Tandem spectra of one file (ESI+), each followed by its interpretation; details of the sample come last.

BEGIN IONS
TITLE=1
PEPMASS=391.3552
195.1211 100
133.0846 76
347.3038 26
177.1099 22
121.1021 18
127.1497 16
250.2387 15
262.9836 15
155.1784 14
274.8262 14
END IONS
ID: Tentative composition C24H48NaO2+. This ion alone may not settle the call. Some main peaks are unassigned, so the spectrum may be mixed. Retention 7.6 min.

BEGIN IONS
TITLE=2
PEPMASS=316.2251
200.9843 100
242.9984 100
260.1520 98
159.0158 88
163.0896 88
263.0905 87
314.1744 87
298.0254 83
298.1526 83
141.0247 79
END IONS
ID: Tentative composition C18H31NNaO2+. This ion alone may not settle the call. Some main peaks are unassigned, so the spectrum may be mixed. Retention 2.0 min.

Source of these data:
Sample origin: Homo sapiens
Acquired on: maXis
Preparation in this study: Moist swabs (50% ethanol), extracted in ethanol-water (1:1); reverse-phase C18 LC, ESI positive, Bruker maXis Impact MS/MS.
Extract: ethanol-water (1:1)
Clinical group: healthy
Material: skin swab
Method: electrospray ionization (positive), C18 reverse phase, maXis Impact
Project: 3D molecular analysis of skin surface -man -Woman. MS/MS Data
